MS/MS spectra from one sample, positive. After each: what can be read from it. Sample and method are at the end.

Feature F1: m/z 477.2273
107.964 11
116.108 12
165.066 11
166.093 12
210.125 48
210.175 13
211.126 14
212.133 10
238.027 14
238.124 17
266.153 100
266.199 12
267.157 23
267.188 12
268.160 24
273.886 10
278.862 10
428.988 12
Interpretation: [M+H]+ of C29H33ClN2O2; best candidate, uncertain: Loperamide, CN(C)C(=O)C(CCN1CCC(O)(c2ccc(Cl)cc2)CC1)(c1ccccc1)c1ccccc1. RT = 4.0 min.
Peak formulas, by exact mass: m/z 116.108 C6H14NO+ | m/z 238.124 C16H16NO+ | m/z 266.153 C18H20NO+
Candidates for C29H33ClN2O2 [M+H]+, with the chance of each: Loperamide, CN(C)C(=O)C(CCN1CCC(O)(c2ccc(Cl)cc2)CC1)(c1ccccc1)c1ccccc1 0.61 | not listed 0.39

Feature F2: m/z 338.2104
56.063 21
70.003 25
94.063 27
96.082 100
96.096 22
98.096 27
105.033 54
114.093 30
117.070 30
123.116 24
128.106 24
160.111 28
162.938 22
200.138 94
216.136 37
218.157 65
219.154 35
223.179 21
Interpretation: [M+H]+ of C22H27NO2; best candidate, uncertain: lobeline, CN1C(CC(=O)c2ccccc2)CCCC1CC(O)c1ccccc1. Some main peaks are unassigned, so the spectrum may be mixed. RT = 4.0 min

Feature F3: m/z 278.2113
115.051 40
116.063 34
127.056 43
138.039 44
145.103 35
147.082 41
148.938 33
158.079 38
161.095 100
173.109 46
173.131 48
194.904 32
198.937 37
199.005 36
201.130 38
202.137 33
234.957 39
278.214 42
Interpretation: [M+H]+ of C17H27NO2; best candidate, uncertain: Zenidolol, Cc1ccc(OCC(O)C(C)NC(C)C)c2c1CCC2. Some main peaks are unassigned, so the spectrum may be mixed. RT = 4.0 min

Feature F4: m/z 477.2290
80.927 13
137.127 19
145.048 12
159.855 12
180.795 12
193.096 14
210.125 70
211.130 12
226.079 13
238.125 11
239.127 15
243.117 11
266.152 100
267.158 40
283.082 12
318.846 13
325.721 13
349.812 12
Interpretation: [M+H]+ of C29H33ClN2O2; best candidate, uncertain: Loperamide, CN(C)C(=O)C(CCN1CCC(O)(c2ccc(Cl)cc2)CC1)(c1ccccc1)c1ccccc1. RT = 4.0 min

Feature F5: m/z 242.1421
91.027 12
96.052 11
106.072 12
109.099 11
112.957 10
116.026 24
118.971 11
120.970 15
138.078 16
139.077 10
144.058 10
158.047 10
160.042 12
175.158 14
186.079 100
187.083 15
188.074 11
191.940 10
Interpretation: [M+H]+ of C10H19N5S; best candidate, uncertain: Terbutryn, CCNc1nc(NC(C)(C)C)nc(SC)n1. RT = 4.2 min.
Peak formulas, by exact mass: m/z 116.026 C3H6N3S+ | m/z 138.078 C5H8N5+ | m/z 144.058 C5H10N3S+ (loss of C5H10N2) | m/z 186.079 C6H12N5S+ (loss of C4H8)
Candidates for C10H19N5S [M+H]+, with the chance of each: Terbutryn, CCNc1nc(NC(C)(C)C)nc(SC)n1 0.61 | not listed 0.39

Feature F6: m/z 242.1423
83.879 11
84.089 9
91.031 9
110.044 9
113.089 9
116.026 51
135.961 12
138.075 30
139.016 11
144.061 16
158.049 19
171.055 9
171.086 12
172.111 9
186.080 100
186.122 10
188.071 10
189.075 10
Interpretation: Likely Terbutryn, CCNc1nc(NC(C)(C)C)nc(SC)n1 (C10H19N5S, [M+H]+). Likely class: Triazines. RT = 4.3 min.
Peak formulas, by exact mass: m/z 116.026 C3H6N3S+ | m/z 138.075 C5H8N5+ | m/z 186.080 C6H12N5S+ (piece *Nc1nc(NCC)nc(SC)n1)
Candidates for C10H19N5S [M+H]+, with the chance of each: Terbutryn, CCNc1nc(NC(C)(C)C)nc(SC)n1 0.85 | not listed 0.15

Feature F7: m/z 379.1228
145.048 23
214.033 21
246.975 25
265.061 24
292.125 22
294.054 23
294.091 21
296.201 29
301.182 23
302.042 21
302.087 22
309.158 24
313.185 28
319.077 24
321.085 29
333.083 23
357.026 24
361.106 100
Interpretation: The ion is C17H17F6N2O+. A better scan would help confirm this. Some main peaks are unassigned, so the spectrum may be mixed. RT = 4.4 min

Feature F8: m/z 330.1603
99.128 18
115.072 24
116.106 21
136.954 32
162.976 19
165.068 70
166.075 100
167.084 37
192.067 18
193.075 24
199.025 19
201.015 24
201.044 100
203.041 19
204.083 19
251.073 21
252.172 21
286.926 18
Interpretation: [M+H]+ of C20H24ClNO; best candidate, uncertain: cloperastine, Clc1ccc(C(OCCN2CCCCC2)c2ccccc2)cc1. Some main peaks are unassigned, so the spectrum may be mixed. RT = 4.4 min

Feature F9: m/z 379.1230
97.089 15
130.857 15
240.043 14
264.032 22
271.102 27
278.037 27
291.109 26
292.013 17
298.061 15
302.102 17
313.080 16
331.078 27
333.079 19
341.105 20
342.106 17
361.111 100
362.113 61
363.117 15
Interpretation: [M+H]+ of C17H16F6N2O; best candidate, uncertain: mefloquine, OC(c1cc(C(F)(F)F)nc2c(C(F)(F)F)cccc12)C1CCCCN1. RT = 4.4 min.
Peak formulas, by exact mass: m/z 271.102 C13H14F3N2O+ | m/z 278.037 C12H6F6N+ | m/z 298.061 C15H9F5N+ (loss of C2H8FNO) | m/z 333.079 C15H11F6N2+ (loss of C2H6O) | m/z 361.111 C17H15F6N2+ (loss of H2O)
Candidates for C17H16F6N2O [M+H]+, with the chance of each: mefloquine, OC(c1cc(C(F)(F)F)nc2c(C(F)(F)F)cccc12)C1CCCCN1 0.61 | OCc1c(C2CCCCN2)c(C(F)(F)F)nc2c(C(F)(F)F)cccc12 0.03 | not listed 0.36

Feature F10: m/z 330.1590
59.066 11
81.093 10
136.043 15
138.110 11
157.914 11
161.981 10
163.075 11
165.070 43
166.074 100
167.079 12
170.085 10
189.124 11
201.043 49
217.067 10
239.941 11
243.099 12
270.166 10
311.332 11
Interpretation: The ion is C20H25ClNO+. Some main peaks are unassigned, so the spectrum may be mixed. RT = 4.4 min

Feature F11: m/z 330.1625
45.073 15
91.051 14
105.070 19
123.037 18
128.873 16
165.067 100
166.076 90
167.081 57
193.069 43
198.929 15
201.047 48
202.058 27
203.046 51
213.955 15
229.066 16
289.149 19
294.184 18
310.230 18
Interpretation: [M+H]+ of C20H24ClNO; best candidate, uncertain: cloperastine, Clc1ccc(C(OCCN2CCCCC2)c2ccccc2)cc1. Some main peaks are unassigned, so the spectrum may be mixed. RT = 4.4 min

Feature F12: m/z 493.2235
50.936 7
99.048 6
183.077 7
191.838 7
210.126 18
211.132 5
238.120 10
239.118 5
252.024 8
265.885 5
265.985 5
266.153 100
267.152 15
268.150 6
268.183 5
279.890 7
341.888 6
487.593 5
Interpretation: Ion C29H34ClN2O3+, likely [M+H]+ of C29H33ClN2O3; structure open. RT = 4.7 min.
Peak formulas, by exact mass: m/z 267.152 C16H24ClO+ | m/z 268.183 C16H27ClN+
Candidates for C29H33ClN2O3 [M+H]+, with the chance of each: loperamide oxide, CN(C)C(=O)C(CC[N+]1([O-])CCC(O)(c2ccc(Cl)cc2)CC1)(c1ccccc1)c1ccccc1 0.46 | CN(C)C(=O)C(CCN1CCC(O)(c2ccc(Cl)cc2)C(O)C1)(c1ccccc1)c1ccccc1 (in silico) 0.10 | not listed 0.44

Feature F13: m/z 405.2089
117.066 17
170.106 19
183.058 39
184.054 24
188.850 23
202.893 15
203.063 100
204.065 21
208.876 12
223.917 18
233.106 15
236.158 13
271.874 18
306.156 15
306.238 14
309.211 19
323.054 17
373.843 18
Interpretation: Ion formula probably C26H27F2N2+. Some main peaks are unassigned, so the spectrum may be mixed. RT = 4.9 min

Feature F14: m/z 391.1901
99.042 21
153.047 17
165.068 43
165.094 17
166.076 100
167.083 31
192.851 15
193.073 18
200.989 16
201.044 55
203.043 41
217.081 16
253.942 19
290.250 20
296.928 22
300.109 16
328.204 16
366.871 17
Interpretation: [M+H]+ of C25H27ClN2; best candidate, uncertain: Meclizine, Cc1cccc(CN2CCN(C(c3ccccc3)c3ccc(Cl)cc3)CC2)c1. Some main peaks are unassigned, so the spectrum may be mixed. RT = 4.9 min

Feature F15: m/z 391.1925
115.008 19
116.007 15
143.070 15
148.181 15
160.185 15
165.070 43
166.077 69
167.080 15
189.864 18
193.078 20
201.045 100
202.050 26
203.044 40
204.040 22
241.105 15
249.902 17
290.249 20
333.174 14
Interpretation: [M+H]+ of C25H27ClN2; best candidate, uncertain: Meclizine, Cc1cccc(CN2CCN(C(c3ccccc3)c3ccc(Cl)cc3)CC2)c1. Some main peaks are unassigned, so the spectrum may be mixed. RT = 5.0 min

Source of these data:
Mass spectrometer: maXis
Study design: A library of known pharmacologically active compounds was pooled by plate row and analysed by LC-MS/MS to build reference spectra for a spectral library. Each run holds a pool of compounds from one library stock plate, with no biological comparison.
Run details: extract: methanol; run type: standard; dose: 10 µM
Data set: NIH Pharmacologically Active Library
